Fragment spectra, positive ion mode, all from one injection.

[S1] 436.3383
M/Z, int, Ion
149.022, 9999, C8H5O3+
71.086, 1786, C5H11+
167.033, 1150, C8H7O4+
150.025, 586, 
101.059, 544, C5H9O2+
92.043, 531, 
57.070, 457, C4H9+
89.059, 314, 
320.903, 314, 
Best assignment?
C26H46NO4+; most likely C26H42O4 as [M+NH4]+. No structure assigned. (p = 0.81). tR 4.2 min.
Structure candidates for C26H42O4 [M+NH4]+, most likely first: Dinonyl phthalate, CCCCCCCCCOC(=O)c1ccccc1C(=O)OCCCCCCCCC (10%) | dinonan-2-yl benzene-1,3-dicarboxylate, CCCCCCCC(C)OC(=O)c1cccc(C(=O)OC(C)CCCCCCC)c1 (3%) | Di(2,6-dimethyl-4-heptyl) phthalate, CC(C)CC(CC(C)C)OC(=O)c1ccccc1C(=O)OC(CC(C)C)CC(C)C (3%) | not listed (84%)

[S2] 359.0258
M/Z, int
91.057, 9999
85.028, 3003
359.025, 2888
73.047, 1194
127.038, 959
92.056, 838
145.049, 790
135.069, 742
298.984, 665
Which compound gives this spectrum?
Small ions: 85.028 C4H5O2+. Candidate ion formulas, none certain: C11H11N4O8S+ (score 0.41, explains 81%). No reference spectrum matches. tR 3.1 min.

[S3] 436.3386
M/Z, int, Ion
149.022, 9999, C8H5O3+
71.086, 1857, C5H11+
57.070, 1194, C4H9+
150.025, 1152, 
101.059, 427, C5H9O2+
357.843, 309, 
286.799, 305, 
Identity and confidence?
[M+NH4]+ of C26H42O4; probably Diisononyl phthalate, CC(C)CCCCCCOC(=O)c1ccccc1C(=O)OCCCCCCC(C)C or a near isomer. Class: Benzene and substituted derivatives. (p = 0.86). tR 4.5 min.
Structure candidates for C26H42O4 [M+NH4]+, most likely first: Diisononyl phthalate, CC(C)CCCCCCOC(=O)c1ccccc1C(=O)OCCCCCCC(C)C (40%) | Bis(3,5,5-trimethylhexyl) phthalate, CC(CCOC(=O)c1ccccc1C(=O)OCCC(C)CC(C)(C)C)CC(C)(C)C (6%) | Dinonyl phthalate, CCCCCCCCCOC(=O)c1ccccc1C(=O)OCCCCCCCCC (4%) | not listed (50%)

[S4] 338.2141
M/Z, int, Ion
101.059, 9999, C5H9O2+
87.044, 4084, C4H7O2+
59.049, 3879, C3H7O+
188.046, 335, 
102.063, 305, 
Which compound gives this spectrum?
Best ion formula, uncertain: C15H32NO7+. (p = 0.63). tR 3.4 min.

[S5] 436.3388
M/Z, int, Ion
149.022, 9999, C8H5O3+
71.086, 3271, C5H11+
150.025, 1218, 
57.070, 956, C4H9+
101.059, 807, C5H9O2+
60.045, 454, 
What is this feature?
C26H46NO4+; most likely C26H42O4 as [M+NH4]+. No structure assigned. Class: Benzene and substituted derivatives. (p = 0.89). tR 3.3 min.
Structure candidates for C26H42O4 [M+NH4]+, most likely first: Dinonyl phthalate, CCCCCCCCCOC(=O)c1ccccc1C(=O)OCCCCCCCCC (11%) | Octyl decyl phthalate, CCCCCCCCCCOC(=O)c1ccccc1C(=O)OCCCCCCCC (5%) | 1-O-heptyl 2-O-undecyl benzene-1,2-dicarboxylate, CCCCCCCCCCCOC(=O)c1ccccc1C(=O)OCCCCCCC (4%) | bis(2-ethylheptyl) benzene-1,2-dicarboxylate, CCCCCC(CC)COC(=O)c1ccccc1C(=O)OCC(CC)CCCCC (3%) | not listed (77%)

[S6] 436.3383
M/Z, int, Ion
149.022, 9999, C8H5O3+
57.070, 1806, C4H9+
71.086, 1698, C5H11+
150.025, 795, 
92.044, 696, 
101.059, 695, C5H9O2+
296.838, 630, 
117.073, 590, 
193.960, 423, 
Annotation?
[M+NH4]+ of C26H42O4; probably Diisononyl phthalate, CC(C)CCCCCCOC(=O)c1ccccc1C(=O)OCCCCCCC(C)C or a near isomer. Class: Benzene and substituted derivatives. (p = 0.85). tR 4.4 min.
Structure candidates for C26H42O4 [M+NH4]+, most likely first: Diisononyl phthalate, CC(C)CCCCCCOC(=O)c1ccccc1C(=O)OCCCCCCC(C)C (40%) | Bis(3,5,5-trimethylhexyl) phthalate, CC(CCOC(=O)c1ccccc1C(=O)OCCC(C)CC(C)(C)C)CC(C)(C)C (6%) | Dinonyl phthalate, CCCCCCCCCOC(=O)c1ccccc1C(=O)OCCCCCCCCC (4%) | not listed (50%)

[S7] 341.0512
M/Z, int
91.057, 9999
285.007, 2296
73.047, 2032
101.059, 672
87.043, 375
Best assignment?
Likely siloxane background ion. A better scan would help confirm this. (p = 0.90). tR 4.0 min.

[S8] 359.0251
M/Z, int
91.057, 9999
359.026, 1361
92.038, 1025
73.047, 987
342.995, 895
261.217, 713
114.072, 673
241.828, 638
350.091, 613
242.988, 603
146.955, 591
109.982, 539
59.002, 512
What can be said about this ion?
Candidate ion formulas, none certain: C14H16ClN2O3S2+ (score 0.09, explains 54%). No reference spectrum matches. tR 2.3 min.

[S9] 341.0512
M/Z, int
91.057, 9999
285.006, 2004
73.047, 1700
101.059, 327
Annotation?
Likely siloxane background ion. A better scan would help confirm this. (p = 0.93). tR 3.8 min.

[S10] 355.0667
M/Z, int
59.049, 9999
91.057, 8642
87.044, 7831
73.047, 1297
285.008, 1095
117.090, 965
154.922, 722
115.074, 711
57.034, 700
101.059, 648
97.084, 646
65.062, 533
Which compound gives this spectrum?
Small ions: 101.059 C5H9O2+, 87.044 C4H7O2+, 59.049 C3H7O+. No formula scored well. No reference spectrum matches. tR 2.3 min.

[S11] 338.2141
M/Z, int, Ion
101.059, 9999, C5H9O2+
87.044, 5302, C4H7O2+
59.049, 4458, C3H7O+
92.043, 423, 
117.091, 384, 
115.924, 372, 
102.063, 347, 
115.075, 303, 
Annotation?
Best ion formula, uncertain: C15H32NO7+. (p = 0.63). tR 3.8 min.

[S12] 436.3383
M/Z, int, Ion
149.022, 9999, C8H5O3+
57.070, 1597, C4H9+
71.086, 1571, C5H11+
150.025, 1254, 
92.038, 564, 
167.032, 410, C8H7O4+
219.881, 384, 
145.048, 337, 
374.392, 310, 
179.952, 310, 
73.084, 306, 
82.115, 302, 
Which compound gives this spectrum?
C26H46NO4+; most likely C26H42O4 as [M+NH4]+. No structure assigned. (p = 0.89). tR 3.8 min.
Structure candidates for C26H42O4 [M+NH4]+, most likely first: Dinonyl phthalate, CCCCCCCCCOC(=O)c1ccccc1C(=O)OCCCCCCCCC (11%) | Octyl decyl phthalate, CCCCCCCCCCOC(=O)c1ccccc1C(=O)OCCCCCCCC (5%) | 1-O-heptyl 2-O-undecyl benzene-1,2-dicarboxylate, CCCCCCCCCCCOC(=O)c1ccccc1C(=O)OCCCCCCC (4%) | bis(2-ethylheptyl) benzene-1,2-dicarboxylate, CCCCCC(CC)COC(=O)c1ccccc1C(=O)OCC(CC)CCCCC (3%) | not listed (77%)

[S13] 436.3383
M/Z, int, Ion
149.022, 9999, C8H5O3+
71.086, 2053, C5H11+
57.070, 1872, C4H9+
150.025, 1017, 
167.033, 368, 
290.827, 321, 
Annotation?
C26H46NO4+; most likely C26H42O4 as [M+NH4]+. No structure assigned. Class: Benzene and substituted derivatives. (p = 0.91). tR 2.3 min.
Structure candidates for C26H42O4 [M+NH4]+, most likely first: Dinonyl phthalate, CCCCCCCCCOC(=O)c1ccccc1C(=O)OCCCCCCCCC (11%) | Octyl decyl phthalate, CCCCCCCCCCOC(=O)c1ccccc1C(=O)OCCCCCCCC (5%) | 1-O-heptyl 2-O-undecyl benzene-1,2-dicarboxylate, CCCCCCCCCCCOC(=O)c1ccccc1C(=O)OCCCCCCC (4%) | bis(2-ethylheptyl) benzene-1,2-dicarboxylate, CCCCCC(CC)COC(=O)c1ccccc1C(=O)OCC(CC)CCCCC (3%) | not listed (77%)

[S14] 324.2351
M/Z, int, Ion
59.049, 9999, C3H7O+
87.044, 8432, C4H7O2+
115.075, 6479, C6H11O2+
101.059, 3867, C5H9O2+
117.090, 2741, C6H13O2+
97.065, 1153, C6H9O+
149.023, 1064, 
57.070, 759, C4H9+
85.922, 630, 
57.034, 615, C3H5O+
96.069, 610, 
54.954, 474, 
64.087, 429, 
What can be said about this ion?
C15H34NO6+; most likely C15H30O6 as [M+NH4]+. No structure assigned. (p = 0.75). tR 3.8 min.

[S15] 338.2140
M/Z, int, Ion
101.059, 9999, C5H9O2+
87.044, 3913, C4H7O2+
59.049, 2988, C3H7O+
115.074, 376, 
Which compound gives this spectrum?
Best ion formula, uncertain: C15H32NO7+. (p = 0.63). tR 2.4 min.
Structure candidates for C15H28O7 [M+NH4]+, most likely first: 2-[2-[2-(2-acetyloxypropoxy)propoxy]propoxy]ethyl acetate, CC(=O)OCCOCC(C)OCC(C)OCC(C)OC(C)=O (10%) | not listed (90%)

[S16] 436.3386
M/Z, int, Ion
149.022, 9999, C8H5O3+
71.086, 2010, C5H11+
150.025, 1448, 
57.070, 716, C4H9+
124.895, 399, 
243.300, 388, 
398.694, 356, 
65.038, 340, 
101.129, 330, 
What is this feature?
[M+NH4]+ of C26H42O4; probably Diisononyl phthalate, CC(C)CCCCCCOC(=O)c1ccccc1C(=O)OCCCCCCC(C)C or a near isomer. Class: Benzene and substituted derivatives. (p = 0.86). tR 4.0 min.
Structure candidates for C26H42O4 [M+NH4]+, most likely first: Diisononyl phthalate, CC(C)CCCCCCOC(=O)c1ccccc1C(=O)OCCCCCCC(C)C (40%) | Bis(3,5,5-trimethylhexyl) phthalate, CC(CCOC(=O)c1ccccc1C(=O)OCCC(C)CC(C)(C)C)CC(C)(C)C (6%) | Dinonyl phthalate, CCCCCCCCCOC(=O)c1ccccc1C(=O)OCCCCCCCCC (4%) | not listed (50%)

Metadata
Species: Theonella swinhoei
Instrument: Q Exactive
Study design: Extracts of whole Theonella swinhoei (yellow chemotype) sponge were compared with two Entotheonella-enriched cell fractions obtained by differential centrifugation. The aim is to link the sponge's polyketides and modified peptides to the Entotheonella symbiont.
Material: whole sponge
Strain: yellow chemotype
Dataset: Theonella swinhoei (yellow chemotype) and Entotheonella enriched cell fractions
